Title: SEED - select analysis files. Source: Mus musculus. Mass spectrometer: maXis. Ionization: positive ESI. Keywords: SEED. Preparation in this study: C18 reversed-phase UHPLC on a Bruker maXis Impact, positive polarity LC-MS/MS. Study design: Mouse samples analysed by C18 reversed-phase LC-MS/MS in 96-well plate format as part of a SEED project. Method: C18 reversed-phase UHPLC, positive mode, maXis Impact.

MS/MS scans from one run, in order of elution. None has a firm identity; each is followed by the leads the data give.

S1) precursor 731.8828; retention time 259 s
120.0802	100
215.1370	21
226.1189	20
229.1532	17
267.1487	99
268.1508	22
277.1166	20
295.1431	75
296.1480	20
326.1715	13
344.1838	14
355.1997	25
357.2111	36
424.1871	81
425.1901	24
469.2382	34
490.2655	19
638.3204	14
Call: Low-mass fragments fit 120.0802 C8H10N+. Often a marker: 120.0802 (phenylalanine immonium); isomers are possible.

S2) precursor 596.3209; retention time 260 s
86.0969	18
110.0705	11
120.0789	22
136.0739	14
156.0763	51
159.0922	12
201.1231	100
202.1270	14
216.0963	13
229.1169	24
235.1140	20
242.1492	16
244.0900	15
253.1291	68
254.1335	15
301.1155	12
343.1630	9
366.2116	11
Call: Low-mass fragments fit 86.0969 C5H12N+. Often a marker: 86.0969 (leucine or isoleucine immonium); isomers are possible.

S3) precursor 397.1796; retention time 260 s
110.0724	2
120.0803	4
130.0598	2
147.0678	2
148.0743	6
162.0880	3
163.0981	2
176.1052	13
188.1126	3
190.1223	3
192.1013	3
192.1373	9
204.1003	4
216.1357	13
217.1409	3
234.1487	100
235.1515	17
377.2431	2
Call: Ion formula probably C19H29N2O5S+.

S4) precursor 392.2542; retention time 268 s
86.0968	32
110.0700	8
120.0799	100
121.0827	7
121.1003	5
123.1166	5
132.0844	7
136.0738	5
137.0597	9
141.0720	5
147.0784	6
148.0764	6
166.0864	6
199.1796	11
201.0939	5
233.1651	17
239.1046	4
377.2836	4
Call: Tentatively Phe-Leu-Ile, CCC(C)C(NC(=O)C(CC(C)C)NC(=O)C(N)Cc1ccccc1)C(=O)O or a related isomer (C21H33N3O4, [M+H]+).

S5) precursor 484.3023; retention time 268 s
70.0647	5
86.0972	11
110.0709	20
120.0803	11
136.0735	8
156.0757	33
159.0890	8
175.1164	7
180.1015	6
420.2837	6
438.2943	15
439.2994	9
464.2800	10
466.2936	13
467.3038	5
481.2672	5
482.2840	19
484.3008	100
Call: Neutral losses: H2O to 466.2936, CH2O2 to 438.2943, CH2O2 + H2O to 420.2837. Low-mass fragments fit 120.0803 C8H10N+, 86.0972 C5H12N+, 70.0647 C4H8N+. Often a marker: 120.0803 (phenylalanine immonium), 86.0972 (leucine or isoleucine immonium); isomers are possible.

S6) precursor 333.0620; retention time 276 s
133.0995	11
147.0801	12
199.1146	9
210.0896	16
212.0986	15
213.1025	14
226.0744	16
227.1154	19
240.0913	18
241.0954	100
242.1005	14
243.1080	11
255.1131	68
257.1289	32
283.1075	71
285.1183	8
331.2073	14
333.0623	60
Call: Ion formula C12H14N4NaO4S+; adduct and structure open. Another ion of the same compound would help confirm this. Much of the strong signal is not assigned to this ion.

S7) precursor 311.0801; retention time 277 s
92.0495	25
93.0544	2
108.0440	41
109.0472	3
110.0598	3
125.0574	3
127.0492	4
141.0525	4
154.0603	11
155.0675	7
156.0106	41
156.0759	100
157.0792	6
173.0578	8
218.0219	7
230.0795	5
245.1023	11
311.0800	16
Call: [M+H]+ of C12H14N4O4S, probably Sulfadimethoxine, COc1cc(NS(=O)(=O)c2ccc(N)cc2)nc(OC)n1. Class: Benzene and substituted derivatives.
Possible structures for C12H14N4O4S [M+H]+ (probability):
0.79 Sulfadimethoxine, COc1cc(NS(=O)(=O)c2ccc(N)cc2)nc(OC)n1
0.09 sulphamoprine, COc1cc(OC)nc(NS(=O)(=O)c2ccc(N)cc2)n1
0.05 Sulfadoxine, COc1ncnc(NS(=O)(=O)c2ccc(N)cc2)c1OC
0.07 none of these

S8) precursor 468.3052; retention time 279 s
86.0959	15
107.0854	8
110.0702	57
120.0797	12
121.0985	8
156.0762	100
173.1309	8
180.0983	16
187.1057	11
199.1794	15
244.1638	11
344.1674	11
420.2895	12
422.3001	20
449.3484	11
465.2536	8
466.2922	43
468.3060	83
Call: Candidate ion formulas, none certain: C24H42N3O6+ (score 0.60, explains 77%). Top candidate: [M+H]+ of C24H41N3O6. Neutral losses: CH2O2 to 422.3001. Low-mass fragments fit 107.0854 C8H11+, 86.0959 C5H12N+. Often a marker: 86.0959 (leucine or isoleucine immonium); isomers are possible.

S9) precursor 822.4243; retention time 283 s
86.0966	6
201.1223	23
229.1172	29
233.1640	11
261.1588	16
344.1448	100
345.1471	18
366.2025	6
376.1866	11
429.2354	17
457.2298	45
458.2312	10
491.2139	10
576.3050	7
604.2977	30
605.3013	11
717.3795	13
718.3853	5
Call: Likely formula C38H59N7O13 ([M+H]+, ion C38H60N7O13+).

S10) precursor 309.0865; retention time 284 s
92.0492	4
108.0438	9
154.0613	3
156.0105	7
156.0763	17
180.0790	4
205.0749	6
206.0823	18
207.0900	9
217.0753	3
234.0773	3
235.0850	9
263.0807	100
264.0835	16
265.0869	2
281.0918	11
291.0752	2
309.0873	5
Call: [M+H]+ of C17H12N2O4, probably Flazin, O=C(O)c1cc2c([nH]c3ccccc32)c(-c2ccc(CO)o2)n1. Class: Harmala alkaloids.
Possible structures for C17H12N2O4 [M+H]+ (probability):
0.80 Flazin, O=C(O)c1cc2c([nH]c3ccccc32)c(-c2ccc(CO)o2)n1
0.20 none of these

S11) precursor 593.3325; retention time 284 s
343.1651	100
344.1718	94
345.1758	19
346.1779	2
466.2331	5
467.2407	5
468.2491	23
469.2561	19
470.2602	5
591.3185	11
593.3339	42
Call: Peaks explained: 469.2561 C28H37O6+, 467.2407 C28H35O6+. Likely formula C33H44N4O6 ([M+H]+, ion C33H45N4O6+). Class: Tetrapyrroles and derivatives.
Possible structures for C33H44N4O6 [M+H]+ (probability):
0.12 CCC1=C(C)C(=O)NC1CC1=NC(=Cc2[nH]c(CC3NC(=O)C(CC)C3C)c(C)c2CCC(=O)O)C(CCC(=O)O)=C1C (in silico)
0.04 CCC=C(C)C(Cc1[nH]c(C=C2N=C(CC3NC(=O)C(C)=C3CC)C(C)=C2CCC(=O)O)c(CCC(=O)O)c1C)NC=O
0.84 none of these

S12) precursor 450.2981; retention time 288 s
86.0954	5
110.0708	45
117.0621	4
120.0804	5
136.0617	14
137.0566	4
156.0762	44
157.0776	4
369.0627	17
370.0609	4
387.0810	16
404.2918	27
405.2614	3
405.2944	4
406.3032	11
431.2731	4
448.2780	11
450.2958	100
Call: Peaks explained: 404.2918 C23H38N3O3+, 156.0762 C6H10N3O2+, 110.0708 C5H8N3+. Likely formula C24H39N3O5 ([M+H]+, ion C24H40N3O5+). Class: Carboxylic acids and derivatives.

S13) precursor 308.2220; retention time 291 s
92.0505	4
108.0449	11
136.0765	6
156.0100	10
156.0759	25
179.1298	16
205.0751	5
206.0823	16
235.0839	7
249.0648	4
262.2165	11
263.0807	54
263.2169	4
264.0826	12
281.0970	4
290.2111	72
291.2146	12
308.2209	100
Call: Likely formula C18H29NO3 ([M+H]+, ion C18H30NO3+).

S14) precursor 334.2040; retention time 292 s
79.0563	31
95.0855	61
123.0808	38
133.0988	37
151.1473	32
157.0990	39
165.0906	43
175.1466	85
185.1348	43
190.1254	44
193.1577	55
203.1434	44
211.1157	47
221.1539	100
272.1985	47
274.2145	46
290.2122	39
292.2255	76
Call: Neutral losses: CO2 to 290.2122. Low-mass fragments fit 151.1473 C11H19+, 123.0808 C8H11O+, 95.0855 C7H11+.

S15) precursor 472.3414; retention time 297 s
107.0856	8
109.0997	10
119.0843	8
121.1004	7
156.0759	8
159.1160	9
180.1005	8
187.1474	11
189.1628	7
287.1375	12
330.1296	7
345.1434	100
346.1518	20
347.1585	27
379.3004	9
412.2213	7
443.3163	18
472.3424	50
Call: Low-mass fragments fit 159.1160 C12H15+, 121.1004 C9H13+, 107.0856 C8H11+.
